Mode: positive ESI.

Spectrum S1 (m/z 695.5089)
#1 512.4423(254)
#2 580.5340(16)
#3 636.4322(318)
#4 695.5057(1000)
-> Composition C37H73N2NaO6P+; not identified further. A better scan would help confirm this. Observed at 4.5 min.

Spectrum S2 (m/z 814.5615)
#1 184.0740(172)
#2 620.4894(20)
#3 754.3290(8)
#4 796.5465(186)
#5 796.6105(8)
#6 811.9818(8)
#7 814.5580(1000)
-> Ion formula probably C44H81NO10P+. Class: Glycerophospholipids. Observed at 3.8 min.
Annotated peaks: 814.5580: C44H81NO10P+ precursor; 796.5465: C44H79NO9P+; 620.4894: C37H66NO6+; 184.0740: C5H15NO4P+

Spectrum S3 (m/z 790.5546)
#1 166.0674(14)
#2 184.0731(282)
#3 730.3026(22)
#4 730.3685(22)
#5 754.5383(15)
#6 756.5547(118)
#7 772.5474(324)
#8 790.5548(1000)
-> Ion formula probably C42H81NO10P+. Observed at 4.4 min.
Annotated peaks: 790.5548: C42H81NO10P+ precursor; 772.5474: C42H79NO9P+; 754.5383: C42H77NO8P+; 184.0731: C5H15NO4P+

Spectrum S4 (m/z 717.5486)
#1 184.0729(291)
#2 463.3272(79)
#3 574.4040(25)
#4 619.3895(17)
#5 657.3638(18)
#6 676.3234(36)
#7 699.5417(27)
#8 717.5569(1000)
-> Tentatively the lipid SM 34:2;O3 (C39H77N2O7P, [M+H]+). A better scan would help confirm this. Observed at 4.4 min.
Annotated peaks: 717.5569: C39H78N2O7P+ precursor; 699.5417: C39H76N2O6P+; 463.3272: C23H48N2O5P+; 184.0729: C5H15NO4P+

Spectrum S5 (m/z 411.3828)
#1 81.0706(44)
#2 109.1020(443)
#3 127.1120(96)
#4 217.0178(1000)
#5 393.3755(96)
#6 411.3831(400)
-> Ion formula probably C26H51O3+. Observed at 4.5 min.

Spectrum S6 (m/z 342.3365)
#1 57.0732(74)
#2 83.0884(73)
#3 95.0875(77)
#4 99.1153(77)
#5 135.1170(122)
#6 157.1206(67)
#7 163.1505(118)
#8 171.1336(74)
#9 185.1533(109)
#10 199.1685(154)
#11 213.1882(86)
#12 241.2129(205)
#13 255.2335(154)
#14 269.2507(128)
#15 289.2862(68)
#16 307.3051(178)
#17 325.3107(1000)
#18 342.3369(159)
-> Composition C21H44NO2+; not identified further. A better scan would help confirm this. Observed at 4.0 min.
Annotated peaks: 342.3369: C21H44NO2+ precursor; 325.3107: C21H41O2+; 199.1685: C12H23O2+; 185.1533: C11H21O2+; 135.1170: C10H15+

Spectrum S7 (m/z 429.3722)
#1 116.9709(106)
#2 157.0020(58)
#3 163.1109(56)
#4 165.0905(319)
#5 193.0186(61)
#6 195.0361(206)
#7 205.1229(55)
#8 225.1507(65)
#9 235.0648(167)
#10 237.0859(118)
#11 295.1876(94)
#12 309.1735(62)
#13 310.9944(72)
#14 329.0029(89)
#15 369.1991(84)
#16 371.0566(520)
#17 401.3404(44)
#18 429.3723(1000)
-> Ion formula probably C29H49O2+. A better scan would help confirm this. Observed at 4.4 min.

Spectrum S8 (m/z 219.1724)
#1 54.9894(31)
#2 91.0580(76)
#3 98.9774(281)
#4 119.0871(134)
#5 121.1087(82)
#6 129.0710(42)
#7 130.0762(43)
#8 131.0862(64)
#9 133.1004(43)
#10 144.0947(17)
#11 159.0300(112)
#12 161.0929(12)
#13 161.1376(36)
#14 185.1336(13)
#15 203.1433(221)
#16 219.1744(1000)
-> Small ions: 133.1004 C10H13+. Observed at 4.2 min.

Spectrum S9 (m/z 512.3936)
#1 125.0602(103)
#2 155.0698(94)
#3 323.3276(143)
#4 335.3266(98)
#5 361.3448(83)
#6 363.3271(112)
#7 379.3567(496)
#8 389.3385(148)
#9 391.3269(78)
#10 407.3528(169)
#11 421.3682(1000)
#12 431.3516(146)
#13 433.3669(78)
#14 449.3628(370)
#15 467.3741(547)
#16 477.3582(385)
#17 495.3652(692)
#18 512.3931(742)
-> C29H54NO6+; most likely C29H50O6 as [M+NH4]+. No structure assigned. Observed at 3.8 min.
Annotated peaks: 512.3931: C29H54NO6+ precursor; 477.3582: C29H49O5+; 467.3741: C28H51O5+; 449.3628: C28H49O4+; 433.3669: C28H49O3+; 431.3516: C28H47O3+; 421.3682: C27H49O3+; 407.3528: C26H47O3+; 379.3567: C25H47O2+; 363.3271: C24H43O2+; 361.3448: C25H45O+; 155.0698: C8H11O3+; 125.0602: C7H9O2+

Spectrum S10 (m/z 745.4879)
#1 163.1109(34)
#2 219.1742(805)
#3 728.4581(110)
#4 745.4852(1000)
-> Tentatively CC(C)(C)c1cc(Cn2c(=O)n(Cc3cc(C(C)(C)C)c(O)c(C(C)(C)C)c3)c(=O)n(Cc3cc(C(C)(C)C)c(O)c(C(C)(C)C)c3)c2=O)ccc1O (C44H61N3O6, [M+NH4]+). Class: Benzene and substituted derivatives. Observed at 4.3 min.
Structure candidates for C44H61N3O6 [M+NH4]+, most likely first: CC(C)(C)c1cc(Cn2c(=O)n(Cc3cc(C(C)(C)C)c(O)c(C(C)(C)C)c3)c(=O)n(Cc3cc(C(C)(C)C)c(O)c(C(C)(C)C)c3)c2=O)ccc1O: 0.67; something else: 0.33
Annotated peaks: 745.4852: C44H65N4O6+ precursor; 219.1742: C15H23O+; 163.1109: C11H15O+

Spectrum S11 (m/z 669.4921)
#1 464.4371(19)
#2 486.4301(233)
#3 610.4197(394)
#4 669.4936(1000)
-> Tentatively the lipid SM 30:1;O2 (C35H71N2O6P, [M+Na]+). Observed at 4.3 min.
Annotated peaks: 669.4936: C35H71N2NaO6P+ precursor; 610.4197: C32H62NNaO6P+

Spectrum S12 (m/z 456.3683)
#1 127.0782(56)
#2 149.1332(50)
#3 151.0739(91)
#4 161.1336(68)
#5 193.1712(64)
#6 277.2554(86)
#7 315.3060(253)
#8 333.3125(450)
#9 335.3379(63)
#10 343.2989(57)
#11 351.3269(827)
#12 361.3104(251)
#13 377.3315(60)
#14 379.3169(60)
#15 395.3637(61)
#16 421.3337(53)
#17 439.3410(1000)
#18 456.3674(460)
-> Ion formula probably C26H50NO5+. This ion alone may not settle the call. Observed at 4.0 min.
Annotated peaks: 456.3674: C26H50NO5+ precursor; 439.3410: C26H47O5+; 361.3104: C24H41O2+; 351.3269: C23H43O2+; 343.2989: C24H39O+; 315.3060: C23H39+; 149.1332: C11H17+

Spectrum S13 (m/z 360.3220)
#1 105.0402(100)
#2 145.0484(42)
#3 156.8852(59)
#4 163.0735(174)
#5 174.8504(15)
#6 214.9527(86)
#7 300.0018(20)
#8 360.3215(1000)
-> Ion formula probably C22H43NNaO+. This ion alone may not settle the call. Observed at 4.5 min.

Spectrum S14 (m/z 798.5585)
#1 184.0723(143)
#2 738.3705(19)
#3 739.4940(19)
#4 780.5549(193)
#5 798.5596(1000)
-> Tentatively the lipid PC 36:4;O (C44H80NO9P, [M+H]+). A better scan would help confirm this. Observed at 4.6 min.
Annotated peaks: 798.5596: C44H81NO9P+ precursor; 780.5549: C44H79NO8P+; 739.4940: C41H72O9P+; 184.0723: C5H15NO4P+

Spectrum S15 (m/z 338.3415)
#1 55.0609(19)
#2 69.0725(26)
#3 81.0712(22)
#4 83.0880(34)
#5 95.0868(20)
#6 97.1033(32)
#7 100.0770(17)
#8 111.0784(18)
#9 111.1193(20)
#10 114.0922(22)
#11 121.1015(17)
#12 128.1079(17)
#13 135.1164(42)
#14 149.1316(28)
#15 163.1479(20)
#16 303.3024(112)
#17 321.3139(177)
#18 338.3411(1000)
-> Small ions: 135.1164 C10H15+, 121.1015 C9H13+. Observed at 4.5 min.

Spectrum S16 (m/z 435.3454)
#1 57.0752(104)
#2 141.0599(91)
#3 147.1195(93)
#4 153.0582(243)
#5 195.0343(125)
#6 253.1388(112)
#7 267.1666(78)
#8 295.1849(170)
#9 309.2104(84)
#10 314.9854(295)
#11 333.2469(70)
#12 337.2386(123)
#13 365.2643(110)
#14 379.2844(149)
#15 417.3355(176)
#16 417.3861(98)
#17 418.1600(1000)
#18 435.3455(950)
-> Composition C27H47O4+; not identified further. A better scan would help confirm this. Much of the strong signal is not assigned to this ion. Observed at 4.5 min.

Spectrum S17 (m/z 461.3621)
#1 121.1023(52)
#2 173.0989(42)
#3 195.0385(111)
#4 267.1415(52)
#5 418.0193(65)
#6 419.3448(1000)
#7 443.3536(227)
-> Composition C29H49O4+; not identified further. A better scan would help confirm this. Much of the strong signal is not assigned to this ion. Observed at 4.4 min.

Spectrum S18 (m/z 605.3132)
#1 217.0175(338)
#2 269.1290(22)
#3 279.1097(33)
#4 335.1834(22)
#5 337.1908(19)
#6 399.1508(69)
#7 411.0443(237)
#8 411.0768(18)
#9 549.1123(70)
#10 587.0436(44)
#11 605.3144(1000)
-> Tentatively Bis (2,4-di-tert-butylphenyl) pentaerythritol diphosphite, CC(C)(C)c1ccc(OP2OCC3(CO2)COP(Oc2ccc(C(C)(C)C)cc2C(C)(C)C)OC3)c(C(C)(C)C)c1 (C33H50O6P2, [M+H]+). Observed at 4.6 min.

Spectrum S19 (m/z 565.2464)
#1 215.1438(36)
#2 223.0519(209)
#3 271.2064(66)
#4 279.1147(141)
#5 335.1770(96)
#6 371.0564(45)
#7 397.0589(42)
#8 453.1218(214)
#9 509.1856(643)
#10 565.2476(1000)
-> Ion formula probably C29H43O7P2+. Observed at 4.7 min.
Annotated peaks: 565.2476: C29H43O7P2+ precursor; 509.1856: C25H35O7P2+; 453.1218: C21H27O7P2+; 397.0589: C17H19O7P2+; 335.1770: C19H28O3P+; 279.1147: C15H20O3P+; 271.2064: C19H27O+; 223.0519: C11H12O3P+; 215.1438: C15H19O+

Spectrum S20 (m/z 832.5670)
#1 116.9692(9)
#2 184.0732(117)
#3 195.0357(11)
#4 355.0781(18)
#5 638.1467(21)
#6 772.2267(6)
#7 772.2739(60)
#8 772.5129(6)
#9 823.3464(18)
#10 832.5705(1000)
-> Ion formula probably C44H83NO11P+. Observed at 4.0 min.
Structure candidates for C44H82NO11P [M+H]+, most likely first: p-isopgf2-pc, CCCCCCCCCCCCCCCC(=O)OCC(COP(=O)([O-])OCC[N+](C)(C)C)OC(=O)CCCC=CCC1C(O)CC(O)C1C=CC(O)CCCCC: 0.22; something else: 0.78
Annotated peaks: 832.5705: C44H83NO11P+ precursor; 772.5129: C41H75NO10P+; 355.0781: C12H20O10P+; 184.0732: C5H15NO4P+

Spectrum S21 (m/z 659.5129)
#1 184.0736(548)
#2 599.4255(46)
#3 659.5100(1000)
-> Tentatively the lipid SM 31:2;O2 (C36H71N2O6P, [M+H]+). A better scan would help confirm this. Observed at 4.1 min.
Annotated peaks: 659.5100: C36H72N2O6P+ precursor; 184.0736: C5H15NO4P+

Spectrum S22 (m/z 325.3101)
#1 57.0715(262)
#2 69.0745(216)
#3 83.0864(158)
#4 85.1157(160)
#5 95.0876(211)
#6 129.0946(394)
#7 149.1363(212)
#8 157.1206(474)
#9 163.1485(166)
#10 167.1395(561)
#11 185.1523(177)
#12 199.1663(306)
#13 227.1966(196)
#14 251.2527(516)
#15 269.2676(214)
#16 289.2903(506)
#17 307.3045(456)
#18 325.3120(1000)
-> Ion formula probably C21H41O2+. Much of the strong signal is not assigned to this ion. Observed at 4.0 min.

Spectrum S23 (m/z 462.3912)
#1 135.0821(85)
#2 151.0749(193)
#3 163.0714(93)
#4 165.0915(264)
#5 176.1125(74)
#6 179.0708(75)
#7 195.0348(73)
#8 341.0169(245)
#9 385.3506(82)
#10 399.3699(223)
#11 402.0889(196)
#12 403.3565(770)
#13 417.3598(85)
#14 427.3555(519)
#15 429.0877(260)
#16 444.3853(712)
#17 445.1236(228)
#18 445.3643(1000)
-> Ion formula probably C29H52NO3+. A better scan would help confirm this. Observed at 3.9 min.
Annotated peaks: 444.3853: C29H50NO2+; 427.3555: C29H47O2+; 403.3565: C27H47O2+; 179.0708: C10H11O3+; 165.0915: C10H13O2+; 151.0749: C9H11O2+

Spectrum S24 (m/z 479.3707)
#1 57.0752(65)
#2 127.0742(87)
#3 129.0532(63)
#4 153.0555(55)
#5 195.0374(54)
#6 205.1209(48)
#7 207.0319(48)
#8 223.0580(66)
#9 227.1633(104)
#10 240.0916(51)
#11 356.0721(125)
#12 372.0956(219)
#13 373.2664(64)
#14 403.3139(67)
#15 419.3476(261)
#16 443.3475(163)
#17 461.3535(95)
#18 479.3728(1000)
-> Ion formula probably C29H51O5+. A better scan would help confirm this. Observed at 4.4 min.

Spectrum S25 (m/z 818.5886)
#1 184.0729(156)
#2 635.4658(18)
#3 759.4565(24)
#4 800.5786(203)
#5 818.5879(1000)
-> C44H85NO10P+; most likely C44H84NO10P as [M+H]+. No structure assigned. Class: Glycerophospholipids. A better scan would help confirm this. Observed at 4.3 min.
Annotated peaks: 818.5879: C44H85NO10P+ precursor; 800.5786: C44H83NO9P+; 635.4658: C34H68O8P+; 184.0729: C5H15NO4P+

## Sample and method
Organism: Homo sapiens
This injection: method: QTOF positive mode; material: plasma
Project: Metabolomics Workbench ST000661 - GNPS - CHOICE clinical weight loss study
